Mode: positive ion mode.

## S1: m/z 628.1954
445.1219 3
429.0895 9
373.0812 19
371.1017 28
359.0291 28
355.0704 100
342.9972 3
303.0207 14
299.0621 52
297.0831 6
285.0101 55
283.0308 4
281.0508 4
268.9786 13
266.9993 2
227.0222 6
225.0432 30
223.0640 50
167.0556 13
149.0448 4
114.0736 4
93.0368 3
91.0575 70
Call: Reads as siloxane background ion. Confidence 0.95. RT = 12.1 min

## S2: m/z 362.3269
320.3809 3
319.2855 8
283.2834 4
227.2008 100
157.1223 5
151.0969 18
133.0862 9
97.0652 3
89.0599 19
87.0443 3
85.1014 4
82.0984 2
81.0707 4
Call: Ion C20H44NO4+, likely [M+NH4]+ of C20H40O4; structure open. Some main peaks are unassigned, so the spectrum may be mixed. RT = 12.2 min

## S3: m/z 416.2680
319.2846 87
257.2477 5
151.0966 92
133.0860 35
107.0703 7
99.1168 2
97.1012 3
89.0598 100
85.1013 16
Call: Likely 2-[2-(2-dodecoxyethoxy)ethoxy]ethyl hydrogen sulfate, CCCCCCCCCCCCOCCOCCOCCOS(=O)(=O)O or a close isomer (C18H38O7S, [M+NH4]+). Likely class: Organic sulfuric acids and derivatives. Confidence 0.70. RT = 12.0 min.
Structure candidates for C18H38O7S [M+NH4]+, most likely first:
  2-[2-(2-dodecoxyethoxy)ethoxy]ethyl hydrogen sulfate, CCCCCCCCCCCCOCCOCCOCCOS(=O)(=O)O: 0.70
  none of these: 0.30
Assigned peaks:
  85.1013 C6H13+
  89.0598 C4H9O2+
  107.0703 C4H11O3+
  133.0860 C6H13O3+
  151.0966 C6H15O4+
  257.2477 C16H33O2+
  319.2846 C18H39O4+

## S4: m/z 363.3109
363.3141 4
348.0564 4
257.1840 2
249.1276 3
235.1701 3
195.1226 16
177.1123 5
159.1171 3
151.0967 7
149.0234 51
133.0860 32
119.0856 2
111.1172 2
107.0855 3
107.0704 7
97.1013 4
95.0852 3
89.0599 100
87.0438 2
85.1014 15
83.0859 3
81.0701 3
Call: [M+H]+ of C20H42O5; a weak lead is 3,6,9,12-Tetraoxatetracosan-1-ol, CCCCCCCCCCCCOCCOCCOCCOCCO or something close to it. Likely class: Organooxygen compounds. Confidence 0.56. RT = 12.1 min.
Structure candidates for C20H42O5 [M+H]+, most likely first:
  3,6,9,12-Tetraoxatetracosan-1-ol, CCCCCCCCCCCCOCCOCCOCCOCCO: 0.29
  2-[2-[2-[2-(3-methylundecoxy)ethoxy]ethoxy]ethoxy]ethanol, CCCCCCCCC(C)CCOCCOCCOCCOCCO: 0.03
  none of these: 0.68
Assigned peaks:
  85.1014 C6H13+
  107.0704 C4H11O3+
  151.0967 C6H15O4+
  195.1226 C8H19O5+
  363.3141 C20H43O5+ (precursor)

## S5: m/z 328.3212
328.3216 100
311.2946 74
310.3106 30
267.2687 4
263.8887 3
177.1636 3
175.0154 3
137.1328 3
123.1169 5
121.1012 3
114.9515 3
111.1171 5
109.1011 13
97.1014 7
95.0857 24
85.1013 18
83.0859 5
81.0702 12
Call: Likely NAE 18:0, CCCCCCCCCCCCCCCCCC(=O)NCCO or a close isomer (C20H41NO2, [M+H]+). Likely class: Organonitrogen compounds. Confidence 0.82. RT = 12.2 min.
Structure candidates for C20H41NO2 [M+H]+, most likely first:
  NAE 18:0, CCCCCCCCCCCCCCCCCC(=O)NCCO: 0.82
  none of these: 0.18
Assigned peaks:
  81.0702 C6H9+
  83.0859 C6H11+
  85.1013 C6H13+
  95.0857 C7H11+
  97.1014 C7H13+
  109.1011 C8H13+
  111.1171 C8H15+
  121.1012 C9H13+
  123.1169 C9H15+
  267.2687 C18H35O+
  310.3106 C20H40NO+
  311.2946 C20H39O2+
  328.3216 C20H42NO2+ (precursor)

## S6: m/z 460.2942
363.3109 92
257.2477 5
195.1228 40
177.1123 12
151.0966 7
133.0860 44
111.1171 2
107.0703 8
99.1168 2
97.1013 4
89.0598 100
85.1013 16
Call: Likely CCCCCCCCCCCCOCCOCCOCCOCCOS(=O)(=O)O or a close isomer (C20H42O8S, [M+NH4]+). Likely class: Organic sulfuric acids and derivatives. Confidence 0.75. RT = 12.0 min.
Structure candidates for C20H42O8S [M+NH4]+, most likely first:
  CCCCCCCCCCCCOCCOCCOCCOCCOS(=O)(=O)O: 0.75
  none of these: 0.25
Assigned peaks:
  85.1013 C6H13+
  89.0598 C4H9O2+
  107.0703 C4H11O3+
  133.0860 C6H13O3+
  151.0966 C6H15O4+
  177.1123 C8H17O4+
  195.1228 C8H19O5+
  257.2477 C16H33O2+
  363.3109 C20H43O5+

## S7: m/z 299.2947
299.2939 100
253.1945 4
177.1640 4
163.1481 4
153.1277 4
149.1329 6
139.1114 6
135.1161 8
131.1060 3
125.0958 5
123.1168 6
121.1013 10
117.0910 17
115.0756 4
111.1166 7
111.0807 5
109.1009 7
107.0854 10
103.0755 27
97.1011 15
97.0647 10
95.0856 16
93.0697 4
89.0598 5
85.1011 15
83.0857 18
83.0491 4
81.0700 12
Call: [M+H]+ of C19H38O2; a weak lead is Methyl stearate, CCCCCCCCCCCCCCCCCC(=O)OC or something close to it. Likely class: Fatty Acyls. Confidence 0.51. RT = 12.1 min.
Structure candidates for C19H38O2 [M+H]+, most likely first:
  Methyl stearate, CCCCCCCCCCCCCCCCCC(=O)OC: 0.44
  none of these: 0.56
Assigned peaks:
  81.0700 C6H9+
  83.0491 C5H7O+
  83.0857 C6H11+
  85.1011 C6H13+
  93.0697 C7H9+
  95.0856 C7H11+
  97.0647 C6H9O+
  97.1011 C7H13+
  103.0755 C5H11O2+
  107.0854 C8H11+
  109.1009 C8H13+
  111.0807 C7H11O+
  111.1166 C8H15+
  115.0756 C6H11O2+
  117.0910 C6H13O2+
  121.1013 C9H13+
  123.1168 C9H15+
  125.0958 C8H13O+
  131.1060 C7H15O2+
  135.1161 C10H15+
  139.1114 C9H15O+
  149.1329 C11H17+
  153.1277 C10H17O+
  163.1481 C12H19+
  299.2939 C19H39O2+ (precursor)

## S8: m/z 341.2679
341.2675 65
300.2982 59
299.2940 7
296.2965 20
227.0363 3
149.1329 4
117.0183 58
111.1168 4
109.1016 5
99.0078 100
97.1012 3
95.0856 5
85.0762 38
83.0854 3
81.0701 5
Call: Best ion formula, uncertain: C20H37O4+. May be an in-source fragment. Confidence 0.64. RT = 12.1 min.
Assigned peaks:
  81.0701 C6H9+
  95.0856 C7H11+
  99.0078 C4H3O3+
  109.1016 C8H13+
  117.0183 C4H5O4+
  341.2675 C20H37O4+ (precursor)

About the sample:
Mass spectrometer: Q Exactive
Sample: method: C18 reverse phase, Q Exactive, positive ESI; run type: blank
Study: Lab ETNP 2017 and 2018
MassIVE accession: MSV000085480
